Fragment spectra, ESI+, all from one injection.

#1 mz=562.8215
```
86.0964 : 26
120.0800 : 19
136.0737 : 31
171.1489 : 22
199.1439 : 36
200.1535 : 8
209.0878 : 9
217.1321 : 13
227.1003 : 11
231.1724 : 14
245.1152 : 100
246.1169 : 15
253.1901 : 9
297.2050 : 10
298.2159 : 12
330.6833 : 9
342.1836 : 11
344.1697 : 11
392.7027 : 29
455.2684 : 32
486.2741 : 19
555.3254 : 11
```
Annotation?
Small ions: 120.0800 C8H10N+, 86.0964 C5H12N+. Often a marker: 120.0800 (phenylalanine immonium), 86.0964 (leucine or isoleucine immonium); isomers are possible. It comes off at 3.1 min.

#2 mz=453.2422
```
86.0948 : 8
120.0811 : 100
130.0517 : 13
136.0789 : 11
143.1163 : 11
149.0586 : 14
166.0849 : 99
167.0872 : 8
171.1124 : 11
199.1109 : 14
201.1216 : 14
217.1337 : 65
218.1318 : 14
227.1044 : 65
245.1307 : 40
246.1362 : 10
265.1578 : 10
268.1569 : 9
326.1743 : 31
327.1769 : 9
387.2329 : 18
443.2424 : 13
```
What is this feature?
Small ions: 120.0811 C8H10N+. Often a marker: 120.0811 (phenylalanine immonium); isomers are possible. It comes off at 3.2 min.

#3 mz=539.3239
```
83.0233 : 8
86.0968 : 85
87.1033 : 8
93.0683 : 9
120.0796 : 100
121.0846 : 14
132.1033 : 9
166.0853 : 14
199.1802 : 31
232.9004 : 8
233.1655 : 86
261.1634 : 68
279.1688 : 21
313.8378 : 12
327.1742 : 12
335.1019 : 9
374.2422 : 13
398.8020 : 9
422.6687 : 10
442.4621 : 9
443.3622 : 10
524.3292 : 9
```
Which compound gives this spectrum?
Ion formula probably C30H43N4O5+. It comes off at 3.6 min.
Peak assignments: 374.2422 = C21H32N3O3+; 279.1688 = C15H23N2O3+; 261.1634 = C20H21+; 233.1655 = C14H21N2O+; 199.1802 = C11H23N2O+; 166.0853 = C9H12NO2+; 86.0968 = C5H12N+; 83.0233 = C3H3N2O+

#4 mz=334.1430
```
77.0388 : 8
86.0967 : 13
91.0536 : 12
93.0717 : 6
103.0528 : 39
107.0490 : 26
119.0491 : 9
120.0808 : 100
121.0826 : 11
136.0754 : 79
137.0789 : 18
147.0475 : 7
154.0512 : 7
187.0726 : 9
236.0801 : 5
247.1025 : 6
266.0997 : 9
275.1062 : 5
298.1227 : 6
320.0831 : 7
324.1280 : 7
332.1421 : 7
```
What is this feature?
Likely formula C21H19NO3 ([M+H]+, ion C21H20NO3+). A better scan would help confirm this. It comes off at 3.0 min.
Candidates for C21H19NO3 [M+H]+, with the chance of each: 38% CC(=O)NC(Cc1ccccc1)C(=O)Oc1ccc2ccccc2c1; 4% 2-[(2-naphthalen-2-ylacetyl)amino]-3-phenylpropanoic acid, O=C(Cc1ccc2ccccc2c1)NC(Cc1ccccc1)C(=O)O; 58% none of these
Peak assignments: 298.1227 = C21H16NO+; 275.1062 = C19H15O2+; 136.0754 = C8H10NO+; 120.0808 = C8H10N+; 119.0491 = C8H7O+; 107.0490 = C7H7O+; 91.0536 = C7H7+; 86.0967 = C5H12N+; 77.0388 = C6H5+

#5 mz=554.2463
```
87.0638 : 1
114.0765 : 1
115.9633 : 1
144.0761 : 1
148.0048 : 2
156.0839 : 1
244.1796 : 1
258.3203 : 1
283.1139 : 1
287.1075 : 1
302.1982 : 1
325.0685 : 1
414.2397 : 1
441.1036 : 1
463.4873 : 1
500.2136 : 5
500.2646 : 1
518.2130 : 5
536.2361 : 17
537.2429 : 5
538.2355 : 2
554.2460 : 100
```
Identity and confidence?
Candidate ion formulas, none certain: C30H34F2N3O5+ (score 0.17, explains 62%); C27H35F3N3O6+ (score 0.11, explains 62%). Mass differences fit H2O to 536.2361, 3 H2O to 500.2136. Small ions: 144.0761 C5H10N3O2+. It comes off at 4.0 min.

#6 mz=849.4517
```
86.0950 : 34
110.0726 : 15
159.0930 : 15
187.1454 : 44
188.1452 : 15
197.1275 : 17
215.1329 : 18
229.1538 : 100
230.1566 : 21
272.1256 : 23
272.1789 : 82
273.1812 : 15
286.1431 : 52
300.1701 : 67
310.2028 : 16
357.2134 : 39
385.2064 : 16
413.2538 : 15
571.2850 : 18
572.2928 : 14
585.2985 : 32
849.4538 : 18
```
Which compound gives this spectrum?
Ion formula probably C43H61N8O10+. It comes off at 3.6 min.
Candidates for C43H60N8O10 [M+H]+, with the chance of each: 7% CCC(C)C(NC(=O)C(N)Cc1c[nH]c2ccccc12)C(=O)NC(CC(C)C)C(=O)NCC(=O)NC(CC(=O)O)C(=O)NC(C(=O)NC(Cc1ccccc1)C(=O)O)C(C)C; 4% CCC(C)C(NC(=O)C(CC(=O)O)NC(=O)C(CCCN)NC(=O)C(Cc1ccccc1)NC(C)=O)C(=O)NC(C(=O)NC(Cc1c[nH]c2ccccc12)C(=O)O)C(C)CC; 3% CC(C)CC(NC(=O)OC(C)(C)C)C(=O)NCC(=O)NC(Cc1c[nH]c2ccccc12)C(=O)NC(CC(C)C)C(=O)NC(CC(=O)O)C(=O)NC(Cc1ccccc1)C(N)=O; 86% none of these
Peak assignments: 849.4538 = C43H61N8O10+ (precursor); 572.2928 = C25H42N5O10+; 300.1701 = C17H22N3O2+; 286.1431 = C17H20NO3+; 229.1538 = C11H21N2O3+; 197.1275 = C10H17N2O2+

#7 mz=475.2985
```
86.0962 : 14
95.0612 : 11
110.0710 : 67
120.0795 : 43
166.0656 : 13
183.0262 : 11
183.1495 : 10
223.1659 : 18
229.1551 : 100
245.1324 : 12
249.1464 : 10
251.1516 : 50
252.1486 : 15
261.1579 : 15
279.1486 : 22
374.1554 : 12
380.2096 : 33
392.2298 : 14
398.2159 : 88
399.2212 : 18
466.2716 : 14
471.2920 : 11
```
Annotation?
Small ions: 110.0710 C5H8N3+, 95.0612 C5H7N2+, 86.0962 C5H12N+. Often a marker: 110.0710 (histidine immonium); isomers are possible. It comes off at 3.4 min.

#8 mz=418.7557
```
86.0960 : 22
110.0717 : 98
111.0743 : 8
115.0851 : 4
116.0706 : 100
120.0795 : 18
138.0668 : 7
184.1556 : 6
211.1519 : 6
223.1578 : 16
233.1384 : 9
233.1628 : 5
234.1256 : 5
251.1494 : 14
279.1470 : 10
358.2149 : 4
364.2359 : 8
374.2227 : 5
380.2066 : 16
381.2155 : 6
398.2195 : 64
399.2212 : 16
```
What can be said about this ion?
Small ions: 116.0706 C5H10NO2+, 86.0960 C5H12N+. Often a marker: 86.0960 (leucine or isoleucine immonium); isomers are possible. It comes off at 3.0 min.

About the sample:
Species: Enterococcus faecalis
MS platform: maXis
Strain: Enterococcus faecalis ERV103
Method: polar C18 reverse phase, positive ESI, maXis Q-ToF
Material: bacterial culture
Time: 72 h anaerobic incubation
Medium: fecal culture medium with bile salts
Extract: methanol
Dataset: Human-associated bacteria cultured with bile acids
